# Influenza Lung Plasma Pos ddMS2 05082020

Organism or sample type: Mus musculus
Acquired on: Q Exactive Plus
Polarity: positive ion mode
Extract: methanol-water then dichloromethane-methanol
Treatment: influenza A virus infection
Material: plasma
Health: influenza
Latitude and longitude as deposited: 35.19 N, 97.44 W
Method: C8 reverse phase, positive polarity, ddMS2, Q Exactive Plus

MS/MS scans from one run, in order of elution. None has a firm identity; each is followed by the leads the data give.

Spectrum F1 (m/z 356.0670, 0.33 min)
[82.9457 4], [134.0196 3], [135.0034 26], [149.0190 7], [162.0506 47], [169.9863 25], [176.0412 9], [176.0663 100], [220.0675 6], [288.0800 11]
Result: Candidate ion formulas, none certain: C15H13F3N3O2S+, score 0.88; C10H19N3O7PS+, score 0.11. If right, neutral C15H12F3N3O2S, [M+H]+. Assuming C15H13F3N3O2S+: main product ions: 162.0506 C5H9FN3S+, 149.0190 C4H6FN2OS+, 135.0034 C3H4FN2OS+. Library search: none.

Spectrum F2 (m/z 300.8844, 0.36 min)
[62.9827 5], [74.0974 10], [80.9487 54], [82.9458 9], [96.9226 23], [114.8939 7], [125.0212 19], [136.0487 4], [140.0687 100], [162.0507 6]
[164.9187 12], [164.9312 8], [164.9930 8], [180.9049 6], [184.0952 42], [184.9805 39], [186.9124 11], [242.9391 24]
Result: Reads as inorganic or metal-containing ion.

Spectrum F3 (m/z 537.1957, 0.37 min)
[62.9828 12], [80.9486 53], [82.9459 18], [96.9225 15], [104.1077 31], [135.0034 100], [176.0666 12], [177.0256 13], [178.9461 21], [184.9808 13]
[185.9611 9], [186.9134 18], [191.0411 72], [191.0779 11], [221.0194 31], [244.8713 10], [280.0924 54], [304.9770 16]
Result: Ion formula C16H40N2NaO12P2+; adduct and structure open. This scan alone may not settle the call.

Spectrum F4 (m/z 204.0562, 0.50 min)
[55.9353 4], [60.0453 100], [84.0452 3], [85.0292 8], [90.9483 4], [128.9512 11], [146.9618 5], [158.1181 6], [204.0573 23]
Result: Small ions: 60.0453 C2H6NO+. No confident formula. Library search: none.

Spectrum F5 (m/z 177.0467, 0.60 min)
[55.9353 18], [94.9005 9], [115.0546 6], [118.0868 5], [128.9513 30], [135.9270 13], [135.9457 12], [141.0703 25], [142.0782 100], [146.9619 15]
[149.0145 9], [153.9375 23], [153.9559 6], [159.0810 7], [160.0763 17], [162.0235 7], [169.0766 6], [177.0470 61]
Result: Ion formula C11H10Cl+; adduct and structure open. Possibly formed in the source.

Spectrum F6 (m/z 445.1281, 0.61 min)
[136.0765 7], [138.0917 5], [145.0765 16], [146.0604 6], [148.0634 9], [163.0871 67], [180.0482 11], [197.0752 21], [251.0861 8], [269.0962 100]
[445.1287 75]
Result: Small ions: 145.0765 C9H9N2+, 136.0765 C8H10NO+. No confident formula. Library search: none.

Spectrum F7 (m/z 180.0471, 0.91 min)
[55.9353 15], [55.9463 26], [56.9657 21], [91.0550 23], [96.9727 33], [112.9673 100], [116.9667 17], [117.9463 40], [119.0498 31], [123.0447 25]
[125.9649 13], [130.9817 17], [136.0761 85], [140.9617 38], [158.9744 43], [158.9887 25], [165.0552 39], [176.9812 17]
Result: Small ions: 91.0550 C7H7+. No confident formula. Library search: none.

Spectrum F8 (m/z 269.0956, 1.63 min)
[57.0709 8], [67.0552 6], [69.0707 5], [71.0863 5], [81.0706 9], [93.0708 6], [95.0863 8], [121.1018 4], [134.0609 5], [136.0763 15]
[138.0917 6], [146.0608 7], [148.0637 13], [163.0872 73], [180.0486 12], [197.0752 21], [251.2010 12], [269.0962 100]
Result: C12H17N2O3S+; most likely C12H16N2O3S as [M+H]+. No structure assigned.
Peak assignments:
- 269.0962 = C12H17N2O3S+ precursor
- 197.0752 = C9H13N2OS+ (loss of C3H4O2)
- 180.0486 = C9H10NOS+ (loss of C3H7NO2)
- 163.0872 = C9H11N2O+ (loss of C3H6O2S)
- 148.0637 = C8H8N2O+•
- 146.0608 = C9H8NO+ (loss of C3H9NO2S)
- 138.0917 = C8H12NO+ (loss of C4H5NO2S)
- 136.0763 = C8H10NO+ (loss of C4H7NO2S)
- 134.0609 = C8H8NO+ (loss of C4H9NO2S)
- 121.1018 = C9H13+ (loss of C3H4N2O3S)
- 95.0863 = C7H11+ (loss of C5H6N2O3S)
- 93.0708 = C7H9+ (loss of C5H8N2O3S)
- 81.0706 = C6H9+ (loss of C6H8N2O3S)
- 71.0863 = C5H11+ (loss of C7H6N2O3S)
- 69.0707 = C5H9+
- 67.0552 = C5H7+
- 57.0709 = C4H9+

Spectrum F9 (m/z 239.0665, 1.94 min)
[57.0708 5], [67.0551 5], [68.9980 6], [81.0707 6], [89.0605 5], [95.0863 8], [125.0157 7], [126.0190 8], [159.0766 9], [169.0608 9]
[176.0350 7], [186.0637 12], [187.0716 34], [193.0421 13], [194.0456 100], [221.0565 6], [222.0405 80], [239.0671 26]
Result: Tentative composition C10H11N2O5+.
Peak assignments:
- 239.0671 = C10H11N2O5+ precursor
- 222.0405 = C10H8NO5+ (loss of NH3)
- 221.0565 = C10H9N2O4+ (loss of H2O)
- 194.0456 = C9H8NO4+ (loss of CH3NO)
- 176.0350 = C9H6NO3+ (loss of CH5NO2)
- 126.0190 = C5H4NO3+ (loss of C5H7NO2)
- 95.0863 = C7H11+ (loss of C3N2O5)
- 81.0707 = C6H9+ (loss of C4H2N2O5)
- 68.9980 = C3HO2+ (loss of C7H10N2O3)
- 67.0551 = C5H7+ (loss of C5H4N2O5)

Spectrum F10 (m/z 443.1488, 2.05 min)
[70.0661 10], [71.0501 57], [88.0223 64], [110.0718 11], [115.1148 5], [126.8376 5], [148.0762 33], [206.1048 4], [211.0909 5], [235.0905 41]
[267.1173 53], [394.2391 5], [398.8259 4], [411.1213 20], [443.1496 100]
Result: Neutral losses: C6H8O6 to 267.1173. Small ions: 110.0718 C5H8N3+, 71.0501 C4H7O+, 70.0661 C4H8N+. Candidate ion formulas, none certain: C19H27N2O8S+, score 0.22. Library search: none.

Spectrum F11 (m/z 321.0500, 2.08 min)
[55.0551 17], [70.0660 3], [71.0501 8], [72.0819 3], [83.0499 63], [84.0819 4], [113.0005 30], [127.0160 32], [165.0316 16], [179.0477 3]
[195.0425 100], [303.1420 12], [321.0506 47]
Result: Small ions: 83.0499 C5H7O+, 71.0501 C4H7O+, 55.0551 C4H7+. No confident formula. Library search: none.

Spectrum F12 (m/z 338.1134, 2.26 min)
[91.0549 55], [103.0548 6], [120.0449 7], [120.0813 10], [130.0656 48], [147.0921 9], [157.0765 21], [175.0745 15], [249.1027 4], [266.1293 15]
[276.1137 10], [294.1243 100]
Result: Neutral losses: CO2 to 294.1243. Small ions: 157.0765 C10H9N2+, 147.0921 C9H11N2+, 130.0656 C9H8N+, 120.0813 C8H10N+, 103.0548 C8H7+, 91.0549 C7H7+. No confident formula. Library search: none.

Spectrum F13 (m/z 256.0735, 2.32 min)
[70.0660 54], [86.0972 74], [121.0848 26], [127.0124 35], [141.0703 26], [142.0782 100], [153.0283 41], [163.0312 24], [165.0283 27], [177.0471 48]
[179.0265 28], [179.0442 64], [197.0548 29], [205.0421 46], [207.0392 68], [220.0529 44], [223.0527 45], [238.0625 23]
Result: Tentative composition C16H11NNaO+. This ion alone may not settle the call.

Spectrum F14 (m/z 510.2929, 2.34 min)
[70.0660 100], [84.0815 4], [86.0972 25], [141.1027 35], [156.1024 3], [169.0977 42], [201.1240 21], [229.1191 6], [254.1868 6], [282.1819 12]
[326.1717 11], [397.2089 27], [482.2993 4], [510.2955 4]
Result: Small ions: 86.0972 C5H12N+, 70.0660 C4H8N+. No confident formula. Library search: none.

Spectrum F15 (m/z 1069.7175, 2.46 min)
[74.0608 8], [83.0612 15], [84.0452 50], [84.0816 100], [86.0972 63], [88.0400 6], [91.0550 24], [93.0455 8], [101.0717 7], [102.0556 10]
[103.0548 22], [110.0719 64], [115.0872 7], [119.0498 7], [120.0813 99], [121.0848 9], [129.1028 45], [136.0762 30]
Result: Small ions: 129.1028 C6H13N2O+, 120.0813 C8H10N+, 115.0872 C5H11N2O+, 110.0719 C5H8N3+, 103.0548 C8H7+, 102.0556 C4H8NO2+, 101.0717 C4H9N2O+, 93.0455 C5H5N2+, 91.0550 C7H7+, 88.0400 C3H6NO2+, 86.0972 C5H12N+, 84.0816 C5H10N+, 84.0452 C4H6NO+, 83.0612 C4H7N2+, 74.0608 C3H8NO+. No confident formula. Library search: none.
